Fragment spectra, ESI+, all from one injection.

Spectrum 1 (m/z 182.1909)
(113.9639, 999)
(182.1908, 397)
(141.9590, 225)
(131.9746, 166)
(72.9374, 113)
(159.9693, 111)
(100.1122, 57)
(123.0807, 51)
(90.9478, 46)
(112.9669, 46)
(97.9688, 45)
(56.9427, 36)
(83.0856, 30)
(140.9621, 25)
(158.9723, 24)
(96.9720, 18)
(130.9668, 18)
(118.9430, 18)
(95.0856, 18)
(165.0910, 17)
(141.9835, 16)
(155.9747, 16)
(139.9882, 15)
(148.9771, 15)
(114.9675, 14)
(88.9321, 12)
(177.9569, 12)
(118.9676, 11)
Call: The ion is C12H24N+. Much of the strong signal is not assigned to this ion. Retention time: 163 s.

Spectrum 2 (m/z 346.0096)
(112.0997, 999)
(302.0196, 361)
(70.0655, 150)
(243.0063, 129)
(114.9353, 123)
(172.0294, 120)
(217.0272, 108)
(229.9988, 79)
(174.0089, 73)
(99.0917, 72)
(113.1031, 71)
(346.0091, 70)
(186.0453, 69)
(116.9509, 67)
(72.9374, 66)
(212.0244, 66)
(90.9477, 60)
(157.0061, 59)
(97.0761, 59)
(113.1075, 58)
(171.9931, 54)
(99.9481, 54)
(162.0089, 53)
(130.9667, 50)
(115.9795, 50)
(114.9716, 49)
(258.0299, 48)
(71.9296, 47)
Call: Likely iron adduct ion: FeC10H14N2O8+. This scan alone may not settle the call. Retention time: 165 s.

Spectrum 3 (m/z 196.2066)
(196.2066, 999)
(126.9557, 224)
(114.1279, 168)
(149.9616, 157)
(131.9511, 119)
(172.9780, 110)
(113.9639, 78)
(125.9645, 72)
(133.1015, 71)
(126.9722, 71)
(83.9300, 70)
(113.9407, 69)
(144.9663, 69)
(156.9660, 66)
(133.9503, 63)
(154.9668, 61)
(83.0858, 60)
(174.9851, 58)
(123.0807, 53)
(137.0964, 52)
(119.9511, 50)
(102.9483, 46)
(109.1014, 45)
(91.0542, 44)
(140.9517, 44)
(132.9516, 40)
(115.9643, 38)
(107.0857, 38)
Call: Tentative composition C13H26N+. This scan alone may not settle the call. Retention time: 167 s.

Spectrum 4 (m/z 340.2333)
(89.0597, 999) (C4H9O2+)
(133.0863, 501) (C6H13O3+)
(87.0441, 413) (C4H7O2+)
(129.0913, 295) (C7H13O2+)
(85.0651, 250) (C5H9O+)
(323.2071, 237) (C15H31O7+ loss of NH3)
(295.0493, 139)
(177.1125, 90) (C8H17O4+)
(90.0633, 84)
(281.0405, 81)
(281.8833, 71)
(335.1576, 71)
(144.1006, 70)
(73.0287, 68) (C3H5O2+)
(166.8612, 66)
(109.9026, 63)
(204.8739, 60)
(270.9902, 58)
(129.8865, 55)
(56.9359, 54)
(74.0965, 52)
(51.0665, 45)
Call: Tentatively C=CCOCCOCCOCCOCCOCCOCCO (C15H30O7, [M+NH4]+). Retention time: 169 s.
Candidates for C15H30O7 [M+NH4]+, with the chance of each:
- C=CCOCCOCCOCCOCCOCCOCCO 0.52
- C=C(C)OCCOCCOCCOCCOCCOCCO 0.04
- not listed 0.44

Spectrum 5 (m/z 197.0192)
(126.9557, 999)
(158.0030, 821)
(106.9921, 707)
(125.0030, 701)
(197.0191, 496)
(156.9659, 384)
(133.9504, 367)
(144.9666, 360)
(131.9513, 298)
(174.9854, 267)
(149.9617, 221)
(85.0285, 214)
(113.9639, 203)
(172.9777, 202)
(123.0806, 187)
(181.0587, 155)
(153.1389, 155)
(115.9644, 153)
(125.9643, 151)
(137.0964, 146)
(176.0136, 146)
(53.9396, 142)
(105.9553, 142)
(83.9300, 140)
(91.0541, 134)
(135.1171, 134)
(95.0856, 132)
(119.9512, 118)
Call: Precursor loses C3H9NO2 to 105.9553. Fragments with one fitting formula: 85.0285 C4H5O2+. Retention time: 170 s.

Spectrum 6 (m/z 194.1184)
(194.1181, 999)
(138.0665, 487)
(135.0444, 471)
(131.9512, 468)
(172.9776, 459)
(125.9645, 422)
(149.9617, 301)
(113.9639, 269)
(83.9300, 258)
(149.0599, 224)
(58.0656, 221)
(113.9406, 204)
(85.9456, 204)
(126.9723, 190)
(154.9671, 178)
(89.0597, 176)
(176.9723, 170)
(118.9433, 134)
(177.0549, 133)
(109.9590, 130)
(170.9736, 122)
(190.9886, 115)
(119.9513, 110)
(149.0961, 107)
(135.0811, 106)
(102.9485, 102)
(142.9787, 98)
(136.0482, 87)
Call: Tentative composition C11H16NO2+. This scan alone may not settle the call. Much of the strong signal is not assigned to this ion. Retention time: 170 s.

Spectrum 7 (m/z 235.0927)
(102.0551, 999) (C4H8NO2+ (piece *CCNCC(=O)O))
(160.0605, 345) (C6H10NO4+ (piece *CCN(CC(=O)O)CC(=O)O))
(132.0659, 285) (C5H10NO3+)
(235.0926, 253) (precursor)
(56.0500, 222) (C3H6N+)
(189.0874, 217) (C7H13N2O4+ loss of CH2O2)
(217.0821, 136) (C8H13N2O5+ loss of H2O)
(211.9769, 63)
(105.0337, 57) (C7H5O+)
(55.9349, 53)
(103.0584, 44)
(213.9232, 37)
(161.0640, 29)
(114.0552, 29)
(86.0966, 29)
(181.9664, 28)
(86.0601, 27)
(88.0393, 26)
(74.0604, 23)
(143.0819, 21)
(171.0766, 18)
(229.9873, 18)
(126.1280, 16)
(133.0693, 14)
(58.0657, 14)
(159.0654, 14)
(190.0911, 13)
(101.0598, 11)
Call: Likely Ethylenediaminetriacetic acid, O=C(O)CNCCN(CC(=O)O)CC(=O)O (C8H14N2O6, [M+H]+). Class: Carboxylic acids and derivatives. Retention time: 171 s.
Candidates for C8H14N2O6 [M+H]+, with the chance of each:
- Ethylenediaminetriacetic acid, O=C(O)CNCCN(CC(=O)O)CC(=O)O 0.70
- not listed 0.30

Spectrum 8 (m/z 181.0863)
(113.9639, 999)
(135.0808, 467) (C9H11O+ loss of CH2O2)
(153.0913, 399) (C9H13O2+ loss of CO)
(139.0758, 263) (C8H11O2+ loss of C2H2O)
(141.9590, 251)
(93.0700, 235) (C7H9+ loss of C3H4O3)
(131.9746, 209)
(67.0546, 195) (C5H7+)
(111.0807, 179) (C7H11O+ loss of C3H2O2)
(72.9374, 149)
(123.0807, 146) (C8H11O+ loss of C2H2O2)
(159.9693, 129)
(55.0184, 121) (C3H3O+)
(107.0857, 121) (C8H11+ loss of C2H2O3)
(79.0544, 119) (C6H7+)
(181.0860, 104) (precursor)
(109.1013, 101) (C8H13+ loss of C2O3)
(117.0700, 95) (C9H9+ loss of CH2O2 + H2O)
(112.9670, 88)
(111.9685, 70)
(91.0542, 66) (C7H7+ loss of C3H6O3)
(81.0700, 62) (C6H9+)
(90.9477, 59)
(140.9622, 58)
(125.0964, 58) (C8H13O+ loss of C2O2)
(83.0857, 57) (C6H11+ loss of C4H2O3)
(139.9883, 53)
(116.9722, 48)
Call: Tentative composition C10H13O3+. Retention time: 171 s.

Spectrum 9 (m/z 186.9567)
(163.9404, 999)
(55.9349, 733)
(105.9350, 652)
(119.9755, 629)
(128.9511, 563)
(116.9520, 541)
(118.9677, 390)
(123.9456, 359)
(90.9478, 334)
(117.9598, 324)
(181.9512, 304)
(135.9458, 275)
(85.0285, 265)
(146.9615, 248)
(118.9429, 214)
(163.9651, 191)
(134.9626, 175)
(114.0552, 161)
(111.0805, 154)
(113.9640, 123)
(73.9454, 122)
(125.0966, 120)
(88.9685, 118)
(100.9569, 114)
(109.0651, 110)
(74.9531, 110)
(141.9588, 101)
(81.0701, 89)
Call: Reads as inorganic or metal-containing ion. Retention time: 172 s.

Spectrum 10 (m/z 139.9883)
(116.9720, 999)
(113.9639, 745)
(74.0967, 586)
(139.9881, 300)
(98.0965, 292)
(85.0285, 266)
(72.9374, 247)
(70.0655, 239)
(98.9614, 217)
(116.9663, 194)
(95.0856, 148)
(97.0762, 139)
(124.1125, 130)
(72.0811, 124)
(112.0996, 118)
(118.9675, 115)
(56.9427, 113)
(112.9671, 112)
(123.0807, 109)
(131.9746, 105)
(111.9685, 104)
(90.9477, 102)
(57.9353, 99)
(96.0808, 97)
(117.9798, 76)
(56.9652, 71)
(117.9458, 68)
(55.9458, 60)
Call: Reads as inorganic or metal-containing ion. Retention time: 172 s.

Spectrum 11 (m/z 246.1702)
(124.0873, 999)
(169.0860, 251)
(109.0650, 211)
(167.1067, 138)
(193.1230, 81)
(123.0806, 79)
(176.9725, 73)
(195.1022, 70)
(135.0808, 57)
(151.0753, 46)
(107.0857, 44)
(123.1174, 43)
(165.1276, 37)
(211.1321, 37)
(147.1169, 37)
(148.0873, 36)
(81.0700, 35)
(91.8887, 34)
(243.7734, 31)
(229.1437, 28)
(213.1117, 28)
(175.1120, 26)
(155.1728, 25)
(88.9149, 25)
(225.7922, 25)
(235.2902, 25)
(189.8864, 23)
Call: C12H24NO4+; most likely C12H20O4 as [M+NH4]+. No structure assigned. Retention time: 173 s.

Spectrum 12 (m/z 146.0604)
(118.0653, 999) (C8H8N+ loss of CO)
(146.0603, 442) (precursor)
(100.1122, 290)
(99.0441, 204)
(119.0688, 82)
(81.0336, 79) (C5H5O+ loss of C4H3N)
(128.0709, 76)
(118.9676, 69)
(130.0503, 65)
(84.0445, 62)
(111.0443, 62)
(84.0809, 57)
(71.0495, 56)
(83.0493, 53)
(110.0603, 52)
(127.0392, 48)
(124.0153, 46)
(91.0543, 42) (C7H7+ loss of C2HNO)
(122.0195, 40)
(82.0653, 37)
(129.0549, 37)
(72.0447, 37)
(100.0758, 36)
(101.1157, 34)
(100.0475, 29)
(58.0656, 28)
(72.0811, 26)
(123.9648, 25)
Call: Tentative composition C9H8NO+. Retention time: 173 s.

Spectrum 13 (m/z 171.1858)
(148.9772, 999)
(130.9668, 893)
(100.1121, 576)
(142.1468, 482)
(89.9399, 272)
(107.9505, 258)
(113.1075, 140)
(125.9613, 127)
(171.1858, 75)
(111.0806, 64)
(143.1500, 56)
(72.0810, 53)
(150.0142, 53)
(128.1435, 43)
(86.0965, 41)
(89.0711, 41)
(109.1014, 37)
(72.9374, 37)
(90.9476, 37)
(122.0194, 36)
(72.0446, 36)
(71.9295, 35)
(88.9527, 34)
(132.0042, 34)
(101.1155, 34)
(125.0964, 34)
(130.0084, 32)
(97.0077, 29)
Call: The ion is C10H23N2+. This scan alone may not settle the call. Much of the strong signal is not assigned to this ion. Retention time: 174 s.

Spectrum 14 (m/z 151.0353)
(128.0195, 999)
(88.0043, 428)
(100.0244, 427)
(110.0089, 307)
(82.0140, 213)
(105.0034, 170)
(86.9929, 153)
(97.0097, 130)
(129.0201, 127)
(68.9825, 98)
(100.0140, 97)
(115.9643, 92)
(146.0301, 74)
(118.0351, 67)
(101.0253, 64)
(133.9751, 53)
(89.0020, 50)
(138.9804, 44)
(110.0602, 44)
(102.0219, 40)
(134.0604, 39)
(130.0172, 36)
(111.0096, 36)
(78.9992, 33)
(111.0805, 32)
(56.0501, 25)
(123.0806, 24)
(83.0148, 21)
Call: Likely magnesium adduct ion: MgC5H7N2O2+. This scan alone may not settle the call. Retention time: 176 s.

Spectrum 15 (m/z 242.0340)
(135.0479, 999) (C5H11O2S+)
(81.0007, 337) (CH5O2S+)
(194.0312, 190) (C6H12NO2S2+ loss of CH4S)
(126.1280, 115)
(90.9671, 88) (C2H3S2+)
(161.0962, 85)
(90.9476, 83)
(123.0807, 76)
(72.9373, 69)
(207.1013, 64)
(121.1014, 61)
(100.1123, 57) (C6H14N+)
(148.9780, 57)
(145.9008, 54)
(163.0806, 51)
(160.1665, 48)
(216.1693, 47)
(91.8881, 45)
(93.0698, 45) (C7H9+)
(140.9861, 45) (C3H9S3+)
(147.0808, 45)
(197.1968, 42)
(81.0873, 40)
Call: Tentatively methyl N-(4-methylsulfonylbutyl)carbamodithioate, CSC(=S)NCCCCS(C)(=O)=O (C7H15NO2S3, [M+H]+). This scan alone may not settle the call. Retention time: 176 s.
Candidates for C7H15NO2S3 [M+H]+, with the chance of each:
- methyl N-(4-methylsulfonylbutyl)carbamodithioate, CSC(=S)NCCCCS(C)(=O)=O 0.67
- not listed 0.33

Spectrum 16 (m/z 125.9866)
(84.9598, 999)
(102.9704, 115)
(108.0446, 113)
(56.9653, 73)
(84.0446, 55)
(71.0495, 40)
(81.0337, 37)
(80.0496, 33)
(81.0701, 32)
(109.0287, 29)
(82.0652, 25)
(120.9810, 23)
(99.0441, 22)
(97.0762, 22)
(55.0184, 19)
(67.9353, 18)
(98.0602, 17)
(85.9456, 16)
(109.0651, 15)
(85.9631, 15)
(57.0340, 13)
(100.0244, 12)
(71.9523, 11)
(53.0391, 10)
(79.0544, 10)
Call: Likely calcium adduct ion: CaC3H4NO2+. Retention time: 177 s.

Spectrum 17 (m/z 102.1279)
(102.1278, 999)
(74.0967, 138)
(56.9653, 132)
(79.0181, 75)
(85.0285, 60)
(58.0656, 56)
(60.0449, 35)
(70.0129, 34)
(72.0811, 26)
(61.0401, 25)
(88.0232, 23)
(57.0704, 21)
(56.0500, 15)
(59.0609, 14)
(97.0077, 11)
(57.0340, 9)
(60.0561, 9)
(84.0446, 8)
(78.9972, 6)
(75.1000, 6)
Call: C6H16N+; most likely C6H15N as [M+H]+. No structure assigned. Retention time: 177 s.

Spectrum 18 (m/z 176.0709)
(130.0655, 999) (C9H8N+ loss of CH2O2)
(102.0551, 160)
(131.0688, 103)
(176.0709, 78) (precursor)
(56.0500, 45) (C3H6N+)
(128.9511, 34)
(135.9457, 14)
(146.9616, 10)
Call: Tentatively Indole-3-acetic acid, O=C(O)Cc1c[nH]c2ccccc12 (C10H9NO2, [M+H]+). Class: Indoles and derivatives. Retention time: 182 s.
Candidates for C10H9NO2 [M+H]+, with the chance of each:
- Indole-3-acetic acid, O=C(O)Cc1c[nH]c2ccccc12 0.68
- not listed 0.32

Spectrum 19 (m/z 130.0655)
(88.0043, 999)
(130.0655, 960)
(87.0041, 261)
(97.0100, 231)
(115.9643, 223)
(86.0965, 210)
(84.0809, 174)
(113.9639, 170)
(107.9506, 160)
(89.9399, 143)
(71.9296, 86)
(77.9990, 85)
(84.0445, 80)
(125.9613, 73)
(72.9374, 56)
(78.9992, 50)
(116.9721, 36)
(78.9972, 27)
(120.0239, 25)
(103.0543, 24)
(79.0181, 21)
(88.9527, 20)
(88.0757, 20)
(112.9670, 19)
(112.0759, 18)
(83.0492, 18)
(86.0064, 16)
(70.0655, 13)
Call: The ion is C9H8N+. Possibly formed in the source. Much of the strong signal is not assigned to this ion. Retention time: 183 s.

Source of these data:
Source: Homo sapiens
MS platform: Q Exactive
Study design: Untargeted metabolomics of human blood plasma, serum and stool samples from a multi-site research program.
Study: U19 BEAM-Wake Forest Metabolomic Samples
